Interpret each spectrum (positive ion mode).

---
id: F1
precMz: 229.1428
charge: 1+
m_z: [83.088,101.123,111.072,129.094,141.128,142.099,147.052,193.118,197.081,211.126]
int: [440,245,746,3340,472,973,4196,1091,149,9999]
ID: Best ion formula, uncertain: C12H21O4+. This scan alone may not settle the call. Some main peaks are unassigned, so the spectrum may be mixed. RT = 277 s

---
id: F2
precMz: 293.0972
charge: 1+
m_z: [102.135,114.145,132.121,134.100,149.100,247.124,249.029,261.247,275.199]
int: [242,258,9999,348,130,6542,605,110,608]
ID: Best ion formula, uncertain: C10H17N2O8+. This ion alone may not settle the call. Some main peaks are unassigned, so the spectrum may be mixed. RT = 277 s

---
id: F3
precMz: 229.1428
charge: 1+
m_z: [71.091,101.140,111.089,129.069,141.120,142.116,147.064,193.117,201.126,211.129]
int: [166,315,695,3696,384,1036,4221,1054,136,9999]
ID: Best ion formula, uncertain: C12H21O4+. This scan alone may not settle the call. RT = 278 s

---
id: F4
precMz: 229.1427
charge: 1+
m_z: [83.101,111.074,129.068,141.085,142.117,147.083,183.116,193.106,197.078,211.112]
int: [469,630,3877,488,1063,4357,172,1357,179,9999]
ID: Best ion formula, uncertain: C12H21O4+. This scan alone may not settle the call. Some main peaks are unassigned, so the spectrum may be mixed. RT = 280 s

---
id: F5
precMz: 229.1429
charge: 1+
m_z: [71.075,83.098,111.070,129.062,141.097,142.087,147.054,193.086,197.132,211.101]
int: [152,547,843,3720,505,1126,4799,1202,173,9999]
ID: Composition C12H21O4+; not identified further. This scan alone may not settle the call. Some main peaks are unassigned, so the spectrum may be mixed. RT = 281 s

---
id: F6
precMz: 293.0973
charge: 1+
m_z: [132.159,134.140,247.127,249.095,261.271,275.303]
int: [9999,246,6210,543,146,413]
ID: Best ion formula, uncertain: C10H17N2O8+. This ion alone may not settle the call. Some main peaks are unassigned, so the spectrum may be mixed. RT = 281 s

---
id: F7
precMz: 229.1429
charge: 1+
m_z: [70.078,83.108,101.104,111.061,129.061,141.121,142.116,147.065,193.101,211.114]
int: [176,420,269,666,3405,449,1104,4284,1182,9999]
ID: Composition C12H21O4+; not identified further. This scan alone may not settle the call. Some main peaks are unassigned, so the spectrum may be mixed. RT = 282 s

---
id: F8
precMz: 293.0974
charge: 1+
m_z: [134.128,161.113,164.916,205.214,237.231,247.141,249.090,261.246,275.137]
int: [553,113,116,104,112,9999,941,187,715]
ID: Best ion formula, uncertain: C10H17N2O8+. This ion alone may not settle the call. Some main peaks are unassigned, so the spectrum may be mixed. RT = 283 s

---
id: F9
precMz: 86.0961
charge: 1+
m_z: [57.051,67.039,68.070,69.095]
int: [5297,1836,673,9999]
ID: Best ion formula, uncertain: C5H12N+. This scan alone may not settle the call. Some main peaks are unassigned, so the spectrum may be mixed. RT = 283 s

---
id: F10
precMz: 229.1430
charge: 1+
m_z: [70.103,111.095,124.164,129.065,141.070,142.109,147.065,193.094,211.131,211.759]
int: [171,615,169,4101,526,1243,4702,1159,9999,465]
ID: Best ion formula, uncertain: C12H21O4+. This scan alone may not settle the call. RT = 283 s

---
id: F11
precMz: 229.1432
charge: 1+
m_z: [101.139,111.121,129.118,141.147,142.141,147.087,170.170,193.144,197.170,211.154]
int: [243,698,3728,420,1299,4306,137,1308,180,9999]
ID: Composition C12H21O4+; not identified further. This scan alone may not settle the call. Some main peaks are unassigned, so the spectrum may be mixed. RT = 284 s

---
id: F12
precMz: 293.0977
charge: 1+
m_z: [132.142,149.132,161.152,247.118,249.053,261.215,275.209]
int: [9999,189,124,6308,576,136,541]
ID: Best ion formula, uncertain: C10H17N2O8+. This ion alone may not settle the call. Some main peaks are unassigned, so the spectrum may be mixed. RT = 285 s

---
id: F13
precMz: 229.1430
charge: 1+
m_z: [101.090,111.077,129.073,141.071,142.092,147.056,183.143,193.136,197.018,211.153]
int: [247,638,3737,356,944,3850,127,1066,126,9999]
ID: Composition C12H21O4+; not identified further. This scan alone may not settle the call. Some main peaks are unassigned, so the spectrum may be mixed. RT = 286 s

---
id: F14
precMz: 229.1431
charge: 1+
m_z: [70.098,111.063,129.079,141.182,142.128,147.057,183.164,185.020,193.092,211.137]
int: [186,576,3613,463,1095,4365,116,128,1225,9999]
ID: Best ion formula, uncertain: C12H21O4+. This scan alone may not settle the call. Some main peaks are unassigned, so the spectrum may be mixed. RT = 287 s

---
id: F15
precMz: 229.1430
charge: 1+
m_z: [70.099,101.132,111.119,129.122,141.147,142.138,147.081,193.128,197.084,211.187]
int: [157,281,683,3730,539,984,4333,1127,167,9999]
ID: Best ion formula, uncertain: C12H21O4+. This scan alone may not settle the call. Some main peaks are unassigned, so the spectrum may be mixed. RT = 288 s

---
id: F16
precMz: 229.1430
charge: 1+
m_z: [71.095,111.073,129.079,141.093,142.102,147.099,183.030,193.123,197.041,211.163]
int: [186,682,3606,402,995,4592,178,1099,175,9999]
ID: Best ion formula, uncertain: C12H21O4+. This scan alone may not settle the call. Some main peaks are unassigned, so the spectrum may be mixed. RT = 289 s

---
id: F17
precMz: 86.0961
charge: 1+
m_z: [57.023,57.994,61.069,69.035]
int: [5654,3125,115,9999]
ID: Best ion formula, uncertain: C5H12N+. This scan alone may not settle the call. Some main peaks are unassigned, so the spectrum may be mixed. RT = 289 s

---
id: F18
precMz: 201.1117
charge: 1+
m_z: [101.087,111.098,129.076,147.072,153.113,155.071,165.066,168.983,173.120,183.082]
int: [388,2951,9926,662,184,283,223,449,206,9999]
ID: Best ion formula, uncertain: C10H17O4+. This scan alone may not settle the call. Some main peaks are unassigned, so the spectrum may be mixed. RT = 290 s

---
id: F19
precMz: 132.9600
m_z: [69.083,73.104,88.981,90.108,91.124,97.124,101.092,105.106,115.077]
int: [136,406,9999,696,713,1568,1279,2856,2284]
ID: Reads as inorganic or metal-containing ion. This scan alone may not settle the call. Confidence 0.78. RT = 290 s

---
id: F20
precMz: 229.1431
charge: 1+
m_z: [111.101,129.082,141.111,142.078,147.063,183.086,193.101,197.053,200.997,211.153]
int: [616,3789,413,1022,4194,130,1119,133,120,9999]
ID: Best ion formula, uncertain: C12H21O4+. This scan alone may not settle the call. Some main peaks are unassigned, so the spectrum may be mixed. RT = 291 s

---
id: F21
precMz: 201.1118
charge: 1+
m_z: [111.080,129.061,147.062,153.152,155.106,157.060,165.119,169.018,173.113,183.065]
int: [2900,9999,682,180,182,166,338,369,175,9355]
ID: Best ion formula, uncertain: C10H17O4+. This scan alone may not settle the call. Some main peaks are unassigned, so the spectrum may be mixed. RT = 291 s

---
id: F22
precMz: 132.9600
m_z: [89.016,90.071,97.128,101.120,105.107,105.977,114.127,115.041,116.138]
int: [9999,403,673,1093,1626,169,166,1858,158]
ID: Reads as inorganic or metal-containing ion. This scan alone may not settle the call. Confidence 0.78. RT = 291 s

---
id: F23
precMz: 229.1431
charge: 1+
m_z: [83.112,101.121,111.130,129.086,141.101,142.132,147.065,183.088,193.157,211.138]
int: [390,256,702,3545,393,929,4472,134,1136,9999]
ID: Best ion formula, uncertain: C12H21O4+. This scan alone may not settle the call. Some main peaks are unassigned, so the spectrum may be mixed. RT = 292 s

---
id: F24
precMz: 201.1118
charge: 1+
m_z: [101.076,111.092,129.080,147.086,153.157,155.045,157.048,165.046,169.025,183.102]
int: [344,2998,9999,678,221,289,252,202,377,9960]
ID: Best ion formula, uncertain: C10H17O4+. This scan alone may not settle the call. Some main peaks are unassigned, so the spectrum may be mixed. RT = 292 s

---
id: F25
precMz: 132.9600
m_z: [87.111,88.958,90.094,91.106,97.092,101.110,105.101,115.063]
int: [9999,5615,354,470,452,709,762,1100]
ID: Reads as inorganic or metal-containing ion. This scan alone may not settle the call. Confidence 0.78. RT = 293 s

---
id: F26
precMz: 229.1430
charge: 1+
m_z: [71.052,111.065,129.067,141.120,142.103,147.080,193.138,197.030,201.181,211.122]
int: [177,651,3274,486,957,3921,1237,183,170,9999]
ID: Best ion formula, uncertain: C12H21O4+. This scan alone may not settle the call. Some main peaks are unassigned, so the spectrum may be mixed. RT = 293 s

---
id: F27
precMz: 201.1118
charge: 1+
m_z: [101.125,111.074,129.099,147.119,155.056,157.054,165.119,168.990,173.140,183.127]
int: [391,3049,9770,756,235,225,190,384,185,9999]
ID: Best ion formula, uncertain: C10H17O4+. This scan alone may not settle the call. Some main peaks are unassigned, so the spectrum may be mixed. RT = 294 s

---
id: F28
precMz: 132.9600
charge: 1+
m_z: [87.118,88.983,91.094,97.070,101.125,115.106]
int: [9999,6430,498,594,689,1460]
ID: Reads as inorganic or metal-containing ion. This scan alone may not settle the call. Confidence 0.78. RT = 294 s

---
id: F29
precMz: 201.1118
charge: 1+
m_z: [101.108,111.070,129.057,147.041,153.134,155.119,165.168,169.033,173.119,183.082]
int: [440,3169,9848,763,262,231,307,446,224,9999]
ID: Best ion formula, uncertain: C10H17O4+. This scan alone may not settle the call. Some main peaks are unassigned, so the spectrum may be mixed. RT = 295 s

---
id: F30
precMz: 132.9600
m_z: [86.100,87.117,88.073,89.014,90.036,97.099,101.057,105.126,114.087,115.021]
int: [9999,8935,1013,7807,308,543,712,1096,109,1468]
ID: Reads as inorganic or metal-containing ion. This scan alone may not settle the call. Confidence 0.78. RT = 295 s

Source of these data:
Organism: Homo sapiens
Acquired on: LTQ Orbitrap Velos (Thermo Scientific)
Material: maternal plasma
Project: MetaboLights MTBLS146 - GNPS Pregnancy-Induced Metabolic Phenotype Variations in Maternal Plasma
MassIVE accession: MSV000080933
